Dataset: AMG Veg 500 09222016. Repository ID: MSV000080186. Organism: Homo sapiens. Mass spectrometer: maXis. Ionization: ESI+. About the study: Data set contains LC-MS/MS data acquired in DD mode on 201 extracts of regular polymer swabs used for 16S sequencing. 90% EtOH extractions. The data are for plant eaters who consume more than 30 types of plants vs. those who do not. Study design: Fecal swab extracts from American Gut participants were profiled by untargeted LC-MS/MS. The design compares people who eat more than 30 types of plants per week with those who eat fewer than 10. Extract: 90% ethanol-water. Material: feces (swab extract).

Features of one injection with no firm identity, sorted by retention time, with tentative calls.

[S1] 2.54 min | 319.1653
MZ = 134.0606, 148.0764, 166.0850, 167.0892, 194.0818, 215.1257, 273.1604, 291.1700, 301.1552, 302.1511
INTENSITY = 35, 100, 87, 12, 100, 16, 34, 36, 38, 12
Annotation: Ion formula probably C17H23N2O4+. A better scan would help confirm this.

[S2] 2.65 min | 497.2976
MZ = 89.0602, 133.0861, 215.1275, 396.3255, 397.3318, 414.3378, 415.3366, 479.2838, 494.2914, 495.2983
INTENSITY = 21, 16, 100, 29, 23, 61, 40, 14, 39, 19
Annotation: Ion formula probably C23H45O11+. A better scan would help confirm this. Much of the strong signal is not assigned to this ion.

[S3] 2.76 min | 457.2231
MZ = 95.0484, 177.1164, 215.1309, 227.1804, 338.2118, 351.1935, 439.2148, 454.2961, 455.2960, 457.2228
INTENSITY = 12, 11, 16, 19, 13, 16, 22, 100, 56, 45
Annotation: Ion formula probably C26H33O7+. A better scan would help confirm this. Much of the strong signal is not assigned to this ion.

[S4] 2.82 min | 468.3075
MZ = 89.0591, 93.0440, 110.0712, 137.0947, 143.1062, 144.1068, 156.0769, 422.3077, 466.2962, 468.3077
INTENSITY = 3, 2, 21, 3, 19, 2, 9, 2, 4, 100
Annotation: Ion formula probably C24H42N3O6+. A better scan would help confirm this. Estimated probability 0.82.

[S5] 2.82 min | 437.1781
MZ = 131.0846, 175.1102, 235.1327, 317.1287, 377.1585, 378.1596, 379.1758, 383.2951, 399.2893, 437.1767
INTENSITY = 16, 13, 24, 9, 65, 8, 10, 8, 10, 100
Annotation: Fragments: 377.1585 C20H25O7+, 235.1327 C14H19O3+, 131.0846 C10H11+. Ion formula probably C20H30NaO9+. Estimated probability 0.80.

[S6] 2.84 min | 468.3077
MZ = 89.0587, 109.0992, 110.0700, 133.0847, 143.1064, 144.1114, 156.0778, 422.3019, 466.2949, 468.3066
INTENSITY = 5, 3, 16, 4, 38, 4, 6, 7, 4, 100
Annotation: Ion formula probably C24H42N3O6+. A better scan would help confirm this. Estimated probability 0.81.

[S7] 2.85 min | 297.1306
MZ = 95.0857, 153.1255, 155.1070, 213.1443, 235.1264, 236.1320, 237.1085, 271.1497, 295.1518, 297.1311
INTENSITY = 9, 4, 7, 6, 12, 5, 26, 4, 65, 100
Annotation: Composition C13H22NaO6+; not identified further. A better scan would help confirm this.

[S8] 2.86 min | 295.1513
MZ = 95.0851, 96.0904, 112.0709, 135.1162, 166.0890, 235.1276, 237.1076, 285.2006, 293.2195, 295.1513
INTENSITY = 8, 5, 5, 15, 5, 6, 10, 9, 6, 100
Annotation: Ion formula probably C14H24NaO5+. A better scan would help confirm this.

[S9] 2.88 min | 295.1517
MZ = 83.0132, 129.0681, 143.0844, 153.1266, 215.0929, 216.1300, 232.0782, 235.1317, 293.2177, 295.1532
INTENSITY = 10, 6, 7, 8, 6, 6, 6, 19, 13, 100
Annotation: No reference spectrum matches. No formula scored well. By mass alone: 83.0132 C4H3O2+.

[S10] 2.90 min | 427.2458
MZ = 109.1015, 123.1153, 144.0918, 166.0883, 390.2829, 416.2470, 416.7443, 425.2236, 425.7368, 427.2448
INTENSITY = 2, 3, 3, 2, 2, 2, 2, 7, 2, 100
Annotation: Composition C24H36NaO5+; not identified further. Another ion of the same compound would help confirm this.

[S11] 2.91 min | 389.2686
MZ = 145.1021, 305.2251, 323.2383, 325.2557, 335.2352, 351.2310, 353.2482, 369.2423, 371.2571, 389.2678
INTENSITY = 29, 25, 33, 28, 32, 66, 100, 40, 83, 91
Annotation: Main product ions: 371.2571 C24H35O3+, 335.2352 C24H31O+, 305.2251 C23H29+. Composition C24H37O4+; not identified further.

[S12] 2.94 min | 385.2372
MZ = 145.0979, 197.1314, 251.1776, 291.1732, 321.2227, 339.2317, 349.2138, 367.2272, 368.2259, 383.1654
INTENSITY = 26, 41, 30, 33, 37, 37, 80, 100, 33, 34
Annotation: Assigned ions: 367.2272 C24H31O3+, 339.2317 C23H31O2+, 291.1732 C21H23O+, 197.1314 C15H17+. Composition C24H33O4+; not identified further.

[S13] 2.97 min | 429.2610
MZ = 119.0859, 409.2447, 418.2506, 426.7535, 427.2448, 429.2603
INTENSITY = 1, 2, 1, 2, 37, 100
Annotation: Composition C24H38NaO5+; not identified further.

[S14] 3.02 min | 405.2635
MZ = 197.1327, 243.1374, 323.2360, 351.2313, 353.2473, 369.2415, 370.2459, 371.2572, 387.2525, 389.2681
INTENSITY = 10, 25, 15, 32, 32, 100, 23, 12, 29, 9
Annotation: Fragments: 387.2525 C24H35O4+, 369.2415 C24H33O3+, 351.2313 C24H31O2+. C24H37O5+; most likely C24H36O5 as [M+H]+. No structure assigned. Estimated probability 0.95.
Candidates for C24H36O5 [M+H]+, with the chance of each: 7beta-hydroxy-3,12-dioxo-5beta-cholan-24-oate, CC(CCC(=O)O)C1CCC2C3C(O)CC4CC(=O)CCC4(C)C3CC(=O)C12C (0.19) | 3alpha-Hydroxy-1,7-dioxo-5beta-cholan-24-oic Acid, CC(CCC(=O)O)C1CCC2C3C(=O)CC4CC(O)CC(=O)C4(C)C3CCC12C (0.05) | 6,7-diketolithocholic acid, CC(CCC(=O)O)C1CCC2C3C(=O)C(=O)C4CC(O)CCC4(C)C3CCC12C (0.05) | 2beta,3beta-Dihydroxy-6-oxo-5alpha-chol-7-en-24-oic acid, CC(CCC(=O)O)C1CCC2C3=CC(=O)C4CC(O)C(O)CC4(C)C3CCC21C (0.03) | none of these (0.68)

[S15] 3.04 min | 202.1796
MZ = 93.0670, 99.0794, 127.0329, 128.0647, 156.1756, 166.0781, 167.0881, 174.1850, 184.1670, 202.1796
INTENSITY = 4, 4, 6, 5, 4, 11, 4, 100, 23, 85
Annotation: C11H24NO2+; most likely C11H23NO2 as [M+H]+. No structure assigned. A better scan would help confirm this. Estimated probability 0.86.
